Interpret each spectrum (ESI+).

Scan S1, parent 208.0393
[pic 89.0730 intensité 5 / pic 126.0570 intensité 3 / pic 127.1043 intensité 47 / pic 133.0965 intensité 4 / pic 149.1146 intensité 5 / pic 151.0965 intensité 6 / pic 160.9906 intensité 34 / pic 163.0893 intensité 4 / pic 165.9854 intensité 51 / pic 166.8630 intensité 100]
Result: Likely inorganic or metal-containing ion. This scan alone may not settle the call. Estimated probability 0.78. Observed at 17.5 min.

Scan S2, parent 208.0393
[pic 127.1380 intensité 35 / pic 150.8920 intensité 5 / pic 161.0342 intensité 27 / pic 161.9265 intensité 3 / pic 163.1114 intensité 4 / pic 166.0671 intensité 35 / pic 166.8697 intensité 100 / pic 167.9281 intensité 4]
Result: Likely inorganic or metal-containing ion. This scan alone may not settle the call. Estimated probability 0.78. Observed at 17.3 min.

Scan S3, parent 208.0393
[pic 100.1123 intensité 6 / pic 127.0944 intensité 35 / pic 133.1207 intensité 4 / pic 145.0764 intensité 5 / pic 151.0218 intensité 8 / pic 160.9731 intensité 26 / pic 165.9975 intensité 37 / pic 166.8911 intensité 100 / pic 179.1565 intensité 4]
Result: Likely inorganic or metal-containing ion. This scan alone may not settle the call. Estimated probability 0.76. Observed at 17.3 min.

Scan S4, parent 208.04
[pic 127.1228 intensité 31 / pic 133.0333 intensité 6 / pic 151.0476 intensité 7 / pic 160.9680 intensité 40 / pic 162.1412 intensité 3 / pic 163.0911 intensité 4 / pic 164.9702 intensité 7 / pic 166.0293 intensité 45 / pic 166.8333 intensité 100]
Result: Likely inorganic or metal-containing ion. This scan alone may not settle the call. Estimated probability 0.76. Observed at 17.5 min.

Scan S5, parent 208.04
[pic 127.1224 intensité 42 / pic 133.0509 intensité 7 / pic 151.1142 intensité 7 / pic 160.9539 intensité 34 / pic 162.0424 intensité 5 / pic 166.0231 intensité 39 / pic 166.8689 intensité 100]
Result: Likely inorganic or metal-containing ion. This scan alone may not settle the call. Estimated probability 0.74. Observed at 17.3 min.

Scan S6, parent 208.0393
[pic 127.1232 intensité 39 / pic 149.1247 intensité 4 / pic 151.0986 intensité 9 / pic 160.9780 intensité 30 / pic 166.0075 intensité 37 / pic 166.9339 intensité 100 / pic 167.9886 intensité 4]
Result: Likely inorganic or metal-containing ion. This scan alone may not settle the call. Estimated probability 0.64. Observed at 17.2 min.

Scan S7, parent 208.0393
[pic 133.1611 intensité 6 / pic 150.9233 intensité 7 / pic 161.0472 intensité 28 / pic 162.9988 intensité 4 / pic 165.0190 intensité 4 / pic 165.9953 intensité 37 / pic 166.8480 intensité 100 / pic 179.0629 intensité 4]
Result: Likely inorganic or metal-containing ion. This scan alone may not settle the call. Estimated probability 0.78. Observed at 17.4 min.

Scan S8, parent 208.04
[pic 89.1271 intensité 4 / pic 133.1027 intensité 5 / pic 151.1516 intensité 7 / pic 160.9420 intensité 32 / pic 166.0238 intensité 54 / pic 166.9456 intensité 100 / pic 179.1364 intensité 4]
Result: Likely inorganic or metal-containing ion. This scan alone may not settle the call. Estimated probability 0.75. Observed at 17.4 min.

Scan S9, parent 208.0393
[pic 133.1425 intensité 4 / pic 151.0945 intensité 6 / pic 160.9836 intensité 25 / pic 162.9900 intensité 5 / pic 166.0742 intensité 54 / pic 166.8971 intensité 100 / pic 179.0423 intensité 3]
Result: Likely inorganic or metal-containing ion. This scan alone may not settle the call. Estimated probability 0.74. Observed at 17.4 min.

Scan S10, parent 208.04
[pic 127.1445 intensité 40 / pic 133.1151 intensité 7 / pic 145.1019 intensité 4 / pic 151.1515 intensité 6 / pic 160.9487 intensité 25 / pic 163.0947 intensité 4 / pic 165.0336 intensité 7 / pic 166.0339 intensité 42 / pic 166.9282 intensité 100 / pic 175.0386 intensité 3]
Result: Likely inorganic or metal-containing ion. This scan alone may not settle the call. Estimated probability 0.76. Observed at 17.3 min.

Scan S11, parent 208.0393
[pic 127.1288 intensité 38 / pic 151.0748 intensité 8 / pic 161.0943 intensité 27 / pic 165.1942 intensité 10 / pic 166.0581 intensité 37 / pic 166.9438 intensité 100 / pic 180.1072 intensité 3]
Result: Likely inorganic or metal-containing ion. This scan alone may not settle the call. Estimated probability 0.72. Observed at 17.5 min.

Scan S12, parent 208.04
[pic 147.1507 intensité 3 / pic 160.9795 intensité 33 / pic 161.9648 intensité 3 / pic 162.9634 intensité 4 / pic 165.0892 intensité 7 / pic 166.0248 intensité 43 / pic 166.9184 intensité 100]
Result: Likely inorganic or metal-containing ion. This scan alone may not settle the call. Estimated probability 0.76. Observed at 17.4 min.

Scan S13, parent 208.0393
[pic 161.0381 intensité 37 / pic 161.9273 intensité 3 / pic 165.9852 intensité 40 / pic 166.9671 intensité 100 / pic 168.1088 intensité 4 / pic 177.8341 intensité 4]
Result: Likely inorganic or metal-containing ion. This scan alone may not settle the call. Estimated probability 0.76. Observed at 17.5 min.

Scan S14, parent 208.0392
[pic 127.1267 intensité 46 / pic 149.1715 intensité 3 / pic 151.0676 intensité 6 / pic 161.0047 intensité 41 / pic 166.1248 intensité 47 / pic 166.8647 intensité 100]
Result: Likely inorganic or metal-containing ion. This scan alone may not settle the call. Estimated probability 0.76. Observed at 17.3 min.

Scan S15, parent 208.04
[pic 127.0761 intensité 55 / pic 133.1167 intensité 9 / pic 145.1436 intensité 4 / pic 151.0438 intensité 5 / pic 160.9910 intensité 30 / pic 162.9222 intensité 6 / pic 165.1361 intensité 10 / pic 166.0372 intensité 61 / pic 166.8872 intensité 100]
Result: Likely inorganic or metal-containing ion. This scan alone may not settle the call. Estimated probability 0.77. Observed at 17.2 min.

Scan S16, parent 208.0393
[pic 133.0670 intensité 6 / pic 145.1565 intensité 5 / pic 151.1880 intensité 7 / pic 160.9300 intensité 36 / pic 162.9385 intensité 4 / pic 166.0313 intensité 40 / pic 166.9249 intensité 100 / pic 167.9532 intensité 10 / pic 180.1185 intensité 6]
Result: Likely inorganic or metal-containing ion. This scan alone may not settle the call. Estimated probability 0.78. Observed at 17.5 min.

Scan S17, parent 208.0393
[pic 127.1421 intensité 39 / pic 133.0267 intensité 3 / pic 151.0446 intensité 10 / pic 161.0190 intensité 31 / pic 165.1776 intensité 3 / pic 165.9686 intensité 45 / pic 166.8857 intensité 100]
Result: Likely inorganic or metal-containing ion. This scan alone may not settle the call. Estimated probability 0.76. Observed at 17.4 min.

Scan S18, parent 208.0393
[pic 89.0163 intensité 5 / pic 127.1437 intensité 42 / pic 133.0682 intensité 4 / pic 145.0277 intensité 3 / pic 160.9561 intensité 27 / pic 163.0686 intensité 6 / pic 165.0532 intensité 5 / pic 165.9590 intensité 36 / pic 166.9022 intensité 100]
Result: Likely inorganic or metal-containing ion. This scan alone may not settle the call. Estimated probability 0.75. Observed at 17.2 min.

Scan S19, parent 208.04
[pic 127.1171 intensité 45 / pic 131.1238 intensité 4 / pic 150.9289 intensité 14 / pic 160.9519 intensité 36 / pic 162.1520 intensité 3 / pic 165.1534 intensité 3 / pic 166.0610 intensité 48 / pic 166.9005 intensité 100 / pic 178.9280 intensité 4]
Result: Likely inorganic or metal-containing ion. This scan alone may not settle the call. Estimated probability 0.78. Observed at 17.5 min.

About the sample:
Source: Thalassiosira pseudonana
Acquired on: Thermo Scientific LTQ FT Ultra
This injection: extract: 90:10 water:acetonitrile; method: reverse phase LC, LTQ FT Ultra, ESI positive
Project: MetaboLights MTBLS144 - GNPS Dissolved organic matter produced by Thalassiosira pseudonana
